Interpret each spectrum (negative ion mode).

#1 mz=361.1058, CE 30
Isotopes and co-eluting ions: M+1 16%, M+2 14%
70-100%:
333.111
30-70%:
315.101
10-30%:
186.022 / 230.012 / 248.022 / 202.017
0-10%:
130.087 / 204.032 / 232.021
Precursor loses CO to 333.111, CH2O2 to 315.101. tR 1.2 min.

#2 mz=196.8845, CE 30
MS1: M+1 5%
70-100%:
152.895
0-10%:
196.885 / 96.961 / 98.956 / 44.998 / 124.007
Reads as inorganic or metal-containing ion. tR 1.2 min.

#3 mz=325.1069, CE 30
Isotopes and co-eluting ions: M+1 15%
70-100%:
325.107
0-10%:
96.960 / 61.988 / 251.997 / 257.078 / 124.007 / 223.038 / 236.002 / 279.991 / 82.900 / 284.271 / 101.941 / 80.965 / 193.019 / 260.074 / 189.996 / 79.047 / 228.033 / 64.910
The ion is C11H21N2O7S-. A better scan would help confirm this. tR 1.2 min.
Assigned peaks: m/z 80.965 HO3S-; m/z 96.960 HO4S-; m/z 124.007 C2H6NO3S-; m/z 193.019 C9H7NO2S-•; m/z 223.038 C6H11N2O5S-; m/z 228.033 C9H10NO4S- (loss of C2H11NO3); m/z 257.078 C10H13N2O6- (loss of CH8OS); m/z 325.107 precursor

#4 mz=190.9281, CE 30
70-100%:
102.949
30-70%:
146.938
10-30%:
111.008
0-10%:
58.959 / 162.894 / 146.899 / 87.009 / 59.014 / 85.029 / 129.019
Reads as inorganic or metal-containing ion. tR 1.2 min.

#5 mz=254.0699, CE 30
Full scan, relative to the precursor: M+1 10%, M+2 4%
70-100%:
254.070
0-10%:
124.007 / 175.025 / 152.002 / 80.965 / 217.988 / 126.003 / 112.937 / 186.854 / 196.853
[M-H]- of C8H17NO6S, probably CC(C)(CO)C(O)C(=O)NCCS(=O)(=O)O. tR 1.1 min.
Assigned peaks: m/z 80.965 HO3S-; m/z 124.007 C2H6NO3S- taurine; m/z 152.002 C3H6NO4S-; m/z 175.025 C6H7O6- (loss of C2H9NS); m/z 254.070 precursor
Structure candidates for C8H17NO6S [M-H]-, most likely first: CC(C)(CO)C(O)C(=O)NCCS(=O)(=O)O 75%; other 25%

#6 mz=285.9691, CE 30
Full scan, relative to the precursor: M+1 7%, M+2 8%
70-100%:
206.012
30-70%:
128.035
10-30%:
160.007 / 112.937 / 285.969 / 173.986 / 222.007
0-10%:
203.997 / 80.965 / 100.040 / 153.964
Precursor loses SO3 to 206.012. Formula candidates: C6H8NO8S2- (100% of fragment height). Top candidate: [M-H]- of C6H9NO8S2. Under C6H8NO8S2-: peaks explained: 222.007 C6H8NO6S-, 206.012 C6H8NO5S-, 203.997 C6H6NO5S-, 173.986 C5H4NO4S-, 160.007 C5H6NO3S-, 128.035 C5H6NO3-, 112.937 HO3S2-, 100.040 C4H6NO2-, 80.965 HO3S-. tR 1.2 min.

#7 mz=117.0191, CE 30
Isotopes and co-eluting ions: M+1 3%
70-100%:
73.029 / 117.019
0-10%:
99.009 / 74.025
Tentatively Succinic acid, O=C(O)CCC(=O)O (C4H6O4, [M-H]-). tR 1.2 min.
Assigned peaks: m/z 73.029 C3H5O2- (loss of CO2); m/z 99.009 C4H3O3- (loss of H2O); m/z 117.019 precursor
Structure candidates for C4H6O4 [M-H]-, most likely first: Succinic acid, O=C(O)CCC(=O)O 63%; other 37%

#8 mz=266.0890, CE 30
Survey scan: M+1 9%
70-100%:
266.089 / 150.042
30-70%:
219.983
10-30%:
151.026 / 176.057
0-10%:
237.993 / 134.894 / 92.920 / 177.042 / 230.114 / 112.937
Tentatively 2'-Deoxyguanosine, N=c1nc(O)c2ncn(C3CC(O)C(CO)O3)c2[nH]1 (C10H13N5O4, [M-H]-). Likely class: Purine nucleosides. tR 1.2 min.
Assigned peaks: m/z 150.042 C5H4N5O-; m/z 151.026 C5H3N4O2-; m/z 176.057 C7H6N5O- (loss of C3H6O3); m/z 266.089 precursor
Structure candidates for C10H13N5O4 [M-H]-, most likely first: 2'-Deoxyguanosine, N=c1nc(O)c2ncn(C3CC(O)C(CO)O3)c2[nH]1 64%; O=c1[nH]c(NC2CC(O)C(CO)O2)nc2nc[nH]c12 6%; other 30%

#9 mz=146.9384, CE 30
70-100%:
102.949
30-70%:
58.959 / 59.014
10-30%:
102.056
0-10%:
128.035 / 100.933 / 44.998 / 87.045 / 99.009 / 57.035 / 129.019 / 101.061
Likely iron adduct ion: FeC2H3O4-. tR 1.2 min.

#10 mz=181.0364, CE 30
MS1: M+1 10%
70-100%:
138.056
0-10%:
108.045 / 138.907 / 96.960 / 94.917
The ion is C6H5N4O3-. A better scan would help confirm this. Much of the strong signal is not assigned to this ion. tR 1.2 min.

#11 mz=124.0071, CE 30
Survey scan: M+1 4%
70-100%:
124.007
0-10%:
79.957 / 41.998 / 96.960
C2H6NO3S-; most likely C2H7NO3S as [M-H]-. No structure assigned. tR 1.2 min.
Assigned peaks: m/z 41.998 CNO- (loss of CH6O2S); m/z 124.007 precursor
Structure candidates for C2H7NO3S [M-H]-, most likely first: Taurine, NCCS(=O)(=O)O 22%; other 78%

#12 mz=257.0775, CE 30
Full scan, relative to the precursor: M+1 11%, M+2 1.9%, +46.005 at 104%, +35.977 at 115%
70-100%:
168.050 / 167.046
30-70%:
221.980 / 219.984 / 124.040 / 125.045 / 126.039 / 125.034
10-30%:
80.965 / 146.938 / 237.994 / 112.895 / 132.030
The ion is C10H13N2O6-. Much of the strong signal is not assigned to this ion. tR 1.2 min.

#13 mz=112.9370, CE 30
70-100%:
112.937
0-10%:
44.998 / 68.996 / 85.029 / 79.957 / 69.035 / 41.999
No annotation. tR 1.2 min.

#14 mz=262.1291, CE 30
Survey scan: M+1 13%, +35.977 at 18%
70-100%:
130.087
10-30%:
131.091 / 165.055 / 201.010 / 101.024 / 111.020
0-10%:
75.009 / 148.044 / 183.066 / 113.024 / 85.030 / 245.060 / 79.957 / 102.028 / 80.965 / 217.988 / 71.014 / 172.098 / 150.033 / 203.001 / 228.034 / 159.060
C11H20NO6-; most likely C11H21NO6 as [M-H]-. No structure assigned. tR 1.2 min.
Assigned peaks: m/z 75.009 C2H3O3-; m/z 85.030 C4H5O2-; m/z 101.024 C4H5O3-; m/z 113.024 C5H5O3-; m/z 130.087 C6H12NO2-; m/z 165.055 C9H9O3- (loss of C2H11NO3); m/z 183.066 C9H11O4- (loss of C2H9NO2)

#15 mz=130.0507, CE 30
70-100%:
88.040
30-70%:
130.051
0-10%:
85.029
C5H8NO3-; most likely C5H9NO3 as [M-H]-. No structure assigned. A better scan would help confirm this. The spectrum may be mixed. tR 1.2 min.
Assigned peaks: m/z 88.040 C3H6NO2- (loss of C2H2O); m/z 130.051 precursor
Structure candidates for C5H9NO3 [M-H]-, most likely first: N-acetylalanine, CC(=O)NC(C)C(=O)O 37%; 2-(1-hydroxyethenylamino)propanoic acid, C=C(O)NC(C)C(=O)O 10%; N-Acetyl-beta-alanine, CC(=O)NCCC(=O)O 9%; other 44%

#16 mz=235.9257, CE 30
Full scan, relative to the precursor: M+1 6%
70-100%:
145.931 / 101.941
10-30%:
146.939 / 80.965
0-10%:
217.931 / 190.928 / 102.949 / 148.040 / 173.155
Reads as inorganic or metal-containing ion. tR 1.2 min.

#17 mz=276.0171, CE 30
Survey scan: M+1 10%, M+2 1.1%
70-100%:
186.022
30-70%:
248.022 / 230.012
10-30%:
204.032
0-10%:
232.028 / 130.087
Best ion formula, uncertain: C9H10NO7S-. tR 1.2 min.
Assigned peaks: m/z 186.022 C7H8NO3S- (loss of C2H2O4); m/z 204.032 C7H10NO4S- (loss of C2O3); m/z 230.012 C8H8NO5S- (loss of CH2O2); m/z 232.028 C8H10NO5S- (loss of CO2); m/z 248.022 C8H10NO6S- (loss of CO)

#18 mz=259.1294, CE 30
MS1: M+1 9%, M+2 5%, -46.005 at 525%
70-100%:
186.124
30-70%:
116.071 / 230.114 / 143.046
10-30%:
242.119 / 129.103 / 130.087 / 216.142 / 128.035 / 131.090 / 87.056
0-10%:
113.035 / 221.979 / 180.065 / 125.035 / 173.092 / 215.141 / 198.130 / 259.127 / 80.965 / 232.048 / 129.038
The ion is C11H19N2O5-. A better scan would help confirm this. tR 1.2 min.

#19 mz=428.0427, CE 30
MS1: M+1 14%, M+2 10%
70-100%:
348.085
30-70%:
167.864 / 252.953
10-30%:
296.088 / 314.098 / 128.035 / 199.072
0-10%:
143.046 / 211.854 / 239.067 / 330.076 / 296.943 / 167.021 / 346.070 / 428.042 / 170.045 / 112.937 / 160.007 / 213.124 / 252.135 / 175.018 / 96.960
C12H18N3O10S2-; most likely C12H19N3O10S2 as [M-H]-. No structure assigned. tR 1.2 min.

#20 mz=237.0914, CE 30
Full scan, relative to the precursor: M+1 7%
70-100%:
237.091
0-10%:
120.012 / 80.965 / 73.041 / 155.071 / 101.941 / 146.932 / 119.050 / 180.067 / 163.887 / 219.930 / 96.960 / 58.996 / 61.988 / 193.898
The ion is C8H17N2O4S-. A better scan would help confirm this. tR 1.2 min.
Assigned peaks: m/z 58.996 C2H3S-; m/z 73.041 C2H5N2O-; m/z 80.965 HO3S-; m/z 96.960 HO4S-; m/z 119.050 C8H7O-; m/z 120.012 C3H6NO2S-; m/z 155.071 C8H11O3- (loss of H6N2OS); m/z 237.091 precursor

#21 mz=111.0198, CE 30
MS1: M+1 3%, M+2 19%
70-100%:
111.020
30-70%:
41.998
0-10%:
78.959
C4H3N2O2-; most likely C4H4N2O2 as [M-H]-. No structure assigned. tR 1.2 min.
Assigned peaks: m/z 41.998 CNO- (loss of C3H3NO); m/z 111.020 precursor
Structure candidates for C4H4N2O2 [M-H]-, most likely first: Uracil, O=c1cc[nH]c(=O)[nH]1 41%; other 59%

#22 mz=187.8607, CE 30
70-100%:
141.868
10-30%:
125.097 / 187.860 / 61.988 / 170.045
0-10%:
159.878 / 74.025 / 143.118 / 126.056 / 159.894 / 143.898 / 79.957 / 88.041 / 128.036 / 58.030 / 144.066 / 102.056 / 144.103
Reads as inorganic or metal-containing ion. The spectrum may be mixed. tR 1.2 min.

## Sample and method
Organism or sample type: Mus musculus
MS platform: Thermo Orbitrap Exploris 120
Run details: extract: 80% methanol-water; strain: C57BL/6J; treatment: saline control (gavage); material: ileal contents; time: 8 weeks; dose: 0 mg/kg
Dataset: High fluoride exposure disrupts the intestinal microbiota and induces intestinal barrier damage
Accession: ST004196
